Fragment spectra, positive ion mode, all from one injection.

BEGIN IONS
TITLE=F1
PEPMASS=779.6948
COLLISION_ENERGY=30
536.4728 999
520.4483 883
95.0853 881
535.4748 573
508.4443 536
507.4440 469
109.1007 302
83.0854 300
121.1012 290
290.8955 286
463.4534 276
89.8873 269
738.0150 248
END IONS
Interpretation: Composition C48H92NO6+; not identified further. What was isolated is the M+1 isotope of that ion. Retention time: 1210 s.

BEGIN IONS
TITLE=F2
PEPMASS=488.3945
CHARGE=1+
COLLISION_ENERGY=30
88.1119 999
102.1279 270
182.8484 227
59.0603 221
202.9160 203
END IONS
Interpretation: Small ions: 102.1279 C6H16N+, 88.1119 C5H14N+. Ranked ion formulas (unconfirmed): C27H54NO6+ (score 0.56, explains 52%). The spectrum may be mixed. Retention time: 1211 s.

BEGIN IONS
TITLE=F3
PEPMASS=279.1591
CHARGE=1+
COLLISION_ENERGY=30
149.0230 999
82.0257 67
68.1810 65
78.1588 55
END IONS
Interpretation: Composition C16H23O4+; not identified further. Class: Benzene and substituted derivatives. This scan alone may not settle the call. Retention time: 1211 s.
Candidates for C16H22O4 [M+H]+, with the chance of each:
Dibutyl phthalate, CCCCOC(=O)c1ccccc1C(=O)OCCCC (0.29)
Diisobutyl phthalate, CC(C)COC(=O)c1ccccc1C(=O)OCC(C)C (0.08)
Octyl hydrogen phthalate, CCCCCCCCOC(=O)c1ccccc1C(=O)O (0.05)
something else (0.58)
Assigned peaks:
149.0230 C8H5O3+

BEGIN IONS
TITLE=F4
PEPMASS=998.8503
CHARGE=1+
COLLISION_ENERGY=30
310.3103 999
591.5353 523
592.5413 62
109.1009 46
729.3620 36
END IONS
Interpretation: Best ion formula, uncertain: C59H117NO8P+. Retention time: 1211 s.
Candidates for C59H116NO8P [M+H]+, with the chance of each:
CCCCCCC=CCCCCCCCCCC(=O)OC(COCCCCCCCCCCCCCCCCCC)COP(=O)(O)OCCNC(=O)CCCCCCCCCCCCCCCCC (0.10)
something else (0.90)
Assigned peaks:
109.1009 C8H13+
310.3103 C20H40NO+
591.5353 C38H71O4+

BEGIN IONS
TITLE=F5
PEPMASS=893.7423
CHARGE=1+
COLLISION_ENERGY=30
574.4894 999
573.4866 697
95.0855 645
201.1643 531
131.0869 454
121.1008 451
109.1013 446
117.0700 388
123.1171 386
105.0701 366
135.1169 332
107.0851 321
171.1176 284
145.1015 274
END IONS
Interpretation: Composition C57H98NO6+; not identified further. Class: Glycerolipids. What was isolated is the M+1 isotope of that ion. Retention time: 1211 s.

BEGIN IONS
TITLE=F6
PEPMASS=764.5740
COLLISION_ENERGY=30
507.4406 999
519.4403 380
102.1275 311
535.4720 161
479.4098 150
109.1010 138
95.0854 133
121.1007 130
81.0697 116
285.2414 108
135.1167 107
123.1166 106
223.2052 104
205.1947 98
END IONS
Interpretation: Small ions: 135.1167 C10H15+, 123.1166 C9H15+, 121.1007 C9H13+, 109.1010 C8H13+, 102.1275 C6H16N+, 95.0854 C7H11+, 81.0697 C6H9+. The spectrum may be mixed. Retention time: 1212 s.

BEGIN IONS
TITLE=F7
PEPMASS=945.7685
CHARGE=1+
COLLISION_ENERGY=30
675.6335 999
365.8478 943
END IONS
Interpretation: Best ion formula, uncertain: C60H101N2O6+. Another ion of the same compound would help confirm this. Retention time: 1212 s.

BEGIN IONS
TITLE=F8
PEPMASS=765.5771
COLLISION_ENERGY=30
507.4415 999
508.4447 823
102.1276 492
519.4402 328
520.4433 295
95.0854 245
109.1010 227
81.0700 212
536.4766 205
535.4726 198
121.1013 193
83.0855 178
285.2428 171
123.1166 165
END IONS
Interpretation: Small ions: 123.1166 C9H15+, 121.1013 C9H13+, 109.1010 C8H13+, 102.1276 C6H16N+, 95.0854 C7H11+, 83.0855 C6H11+, 81.0700 C6H9+. The spectrum may be mixed. Retention time: 1212 s.

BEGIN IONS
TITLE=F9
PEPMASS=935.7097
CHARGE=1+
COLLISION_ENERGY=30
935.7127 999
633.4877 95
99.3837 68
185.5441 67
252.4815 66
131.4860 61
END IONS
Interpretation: Best ion formula, uncertain: C60H96NaO6+. This scan alone may not settle the call. Retention time: 1212 s.

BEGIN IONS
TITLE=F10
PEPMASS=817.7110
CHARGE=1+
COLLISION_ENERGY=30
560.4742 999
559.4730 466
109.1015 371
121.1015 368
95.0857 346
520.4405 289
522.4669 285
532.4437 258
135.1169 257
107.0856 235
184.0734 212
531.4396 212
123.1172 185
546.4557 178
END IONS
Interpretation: Composition C51H94NO6+; not identified further. What was isolated is the M+1 isotope of that ion. Retention time: 1213 s.

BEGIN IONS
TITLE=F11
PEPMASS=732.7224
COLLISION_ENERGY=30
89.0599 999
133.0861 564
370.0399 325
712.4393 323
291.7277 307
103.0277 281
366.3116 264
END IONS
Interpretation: Best ion formula, uncertain: C48H94NO3+. Another ion of the same compound would help confirm this. Retention time: 1213 s.

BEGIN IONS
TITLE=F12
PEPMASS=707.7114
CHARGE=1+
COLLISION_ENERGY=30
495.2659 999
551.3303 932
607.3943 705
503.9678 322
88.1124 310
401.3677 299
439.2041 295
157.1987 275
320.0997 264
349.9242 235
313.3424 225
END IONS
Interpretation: Best ion formula, uncertain: C46H92NO3+. What was isolated is the M+1 isotope of that ion. The spectrum may be mixed. Retention time: 1213 s.

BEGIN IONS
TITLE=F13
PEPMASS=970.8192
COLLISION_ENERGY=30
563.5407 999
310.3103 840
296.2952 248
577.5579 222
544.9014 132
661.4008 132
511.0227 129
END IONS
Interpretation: Best ion formula, uncertain: C57H113NO8P+. Retention time: 1213 s.

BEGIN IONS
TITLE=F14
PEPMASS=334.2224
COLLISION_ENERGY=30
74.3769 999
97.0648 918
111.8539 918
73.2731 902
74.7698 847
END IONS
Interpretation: Best ion formula, uncertain: C16H32NO6+. This scan alone may not settle the call. Much of the strong signal is not assigned to this ion. The spectrum may be mixed. Retention time: 1214 s.

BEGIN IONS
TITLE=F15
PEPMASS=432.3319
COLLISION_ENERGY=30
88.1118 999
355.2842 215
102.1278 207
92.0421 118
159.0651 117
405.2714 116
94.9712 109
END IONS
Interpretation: Ranked ion formulas (unconfirmed): C23H46NO6+ (score 0.90, explains 69%). Under C23H46NO6+: fragments: 355.2842 C21H39O4+, 159.0651 C7H11O4+, 102.1278 C6H16N+, 88.1118 C5H14N+. The spectrum may be mixed. Retention time: 1214 s.

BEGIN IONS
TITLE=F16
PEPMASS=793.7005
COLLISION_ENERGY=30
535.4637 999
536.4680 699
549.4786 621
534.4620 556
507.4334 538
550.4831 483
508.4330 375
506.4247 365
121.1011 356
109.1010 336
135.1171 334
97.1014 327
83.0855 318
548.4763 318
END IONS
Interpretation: Best ion formula, uncertain: C48H93N2O6+. Another ion of the same compound would help confirm this. Retention time: 1214 s.
Assigned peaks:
83.0855 C6H11+
97.1014 C7H13+
109.1010 C8H13+
121.1011 C9H13+
135.1171 C10H15+
534.4620 C34H62O4+•
536.4680 C33H62NO4+
550.4831 C34H64NO4+

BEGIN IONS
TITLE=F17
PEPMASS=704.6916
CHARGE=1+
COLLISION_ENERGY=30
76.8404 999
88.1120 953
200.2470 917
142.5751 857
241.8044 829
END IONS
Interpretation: Best ion formula, uncertain: C46H90NO3+. This scan alone may not settle the call. Much of the strong signal is not assigned to this ion. Retention time: 1214 s.

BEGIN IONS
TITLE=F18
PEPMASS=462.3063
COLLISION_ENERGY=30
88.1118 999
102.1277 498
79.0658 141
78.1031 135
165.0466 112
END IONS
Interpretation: Small ions: 102.1277 C6H16N+, 88.1118 C5H14N+. Ranked ion formulas (unconfirmed): C23H44NO8+ (score 0.48, explains 61%). Retention time: 1214 s.

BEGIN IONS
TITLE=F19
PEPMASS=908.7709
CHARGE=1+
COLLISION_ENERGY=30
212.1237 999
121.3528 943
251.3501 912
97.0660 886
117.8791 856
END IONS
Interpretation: Composition C58H102NO6+; not identified further. This scan alone may not settle the call. Much of the strong signal is not assigned to this ion. Retention time: 1214 s.

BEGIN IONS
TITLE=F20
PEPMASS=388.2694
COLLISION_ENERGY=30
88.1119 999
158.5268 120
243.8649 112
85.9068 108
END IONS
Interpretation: Best ion formula, uncertain: C20H38NO6+. This scan alone may not settle the call. Retention time: 1215 s.
Assigned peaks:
88.1119 C5H14N+

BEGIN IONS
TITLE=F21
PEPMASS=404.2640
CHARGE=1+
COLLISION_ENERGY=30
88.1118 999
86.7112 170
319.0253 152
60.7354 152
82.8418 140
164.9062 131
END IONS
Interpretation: Best ion formula, uncertain: C20H38NO7+. This scan alone may not settle the call. Retention time: 1215 s.
Assigned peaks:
88.1118 C5H14N+

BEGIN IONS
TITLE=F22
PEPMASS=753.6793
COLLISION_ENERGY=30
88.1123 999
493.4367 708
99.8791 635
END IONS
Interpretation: Composition C46H90NO6+; not identified further. What was isolated is the M+1 isotope of that ion. Retention time: 1215 s.

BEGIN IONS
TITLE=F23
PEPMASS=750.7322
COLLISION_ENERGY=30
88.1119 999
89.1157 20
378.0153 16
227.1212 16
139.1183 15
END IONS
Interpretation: Best ion formula, uncertain: C48H96NO4+. This scan alone may not settle the call. The spectrum may be mixed. Retention time: 1215 s.

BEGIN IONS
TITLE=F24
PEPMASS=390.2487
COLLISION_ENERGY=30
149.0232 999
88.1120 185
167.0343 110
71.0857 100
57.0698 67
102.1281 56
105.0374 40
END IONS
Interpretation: Small ions: 88.1120 C5H14N+, 71.0857 C5H11+, 57.0698 C4H9+. The spectrum may be mixed. Retention time: 1215 s.

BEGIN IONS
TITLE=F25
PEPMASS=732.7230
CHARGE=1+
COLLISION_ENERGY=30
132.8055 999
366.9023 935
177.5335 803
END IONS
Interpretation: Best ion formula, uncertain: C48H94NO3+. Another ion of the same compound would help confirm this. Much of the strong signal is not assigned to this ion. Retention time: 1215 s.

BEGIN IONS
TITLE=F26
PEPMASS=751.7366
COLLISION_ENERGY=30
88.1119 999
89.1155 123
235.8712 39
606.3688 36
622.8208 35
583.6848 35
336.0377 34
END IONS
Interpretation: Best ion formula, uncertain: C48H96NO4+. What was isolated is the M+1 isotope of that ion. The spectrum may be mixed. Retention time: 1215 s.

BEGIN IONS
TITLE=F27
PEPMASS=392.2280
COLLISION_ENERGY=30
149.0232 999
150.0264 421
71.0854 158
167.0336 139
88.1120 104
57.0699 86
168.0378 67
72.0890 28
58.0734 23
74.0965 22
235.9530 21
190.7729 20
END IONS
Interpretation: Best ion formula, uncertain: C18H34NO8+. This spectrum alone may not be enough to confirm it. The spectrum may be mixed. Retention time: 1215 s.
Assigned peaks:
57.0699 C4H9+
71.0854 C5H11+
149.0232 C8H5O3+
167.0336 C8H7O4+

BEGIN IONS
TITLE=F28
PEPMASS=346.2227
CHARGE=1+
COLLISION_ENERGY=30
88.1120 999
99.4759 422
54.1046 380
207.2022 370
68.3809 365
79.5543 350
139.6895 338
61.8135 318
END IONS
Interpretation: Best ion formula, uncertain: C17H32NO6+. This scan alone may not settle the call. Much of the strong signal is not assigned to this ion. Retention time: 1215 s.

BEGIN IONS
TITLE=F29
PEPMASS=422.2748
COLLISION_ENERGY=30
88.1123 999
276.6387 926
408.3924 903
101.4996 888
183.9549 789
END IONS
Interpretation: Best ion formula, uncertain: C20H40NO8+. Another ion of the same compound would help confirm this. Much of the strong signal is not assigned to this ion. Retention time: 1215 s.

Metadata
Organism: Caenorhabditis elegans
MS platform: Thermo Orbitrap ID-X Tribrid
Material: whole worms (day 1 adults)
Time: day 1 adult
Medium: NGM plates with OP50, 51 mM NaCl
Method: positive mode lipidomics, C18
Genotype: osm-8(dr170) mutant
This injection: sample source: C.Elegans tissue
Dataset: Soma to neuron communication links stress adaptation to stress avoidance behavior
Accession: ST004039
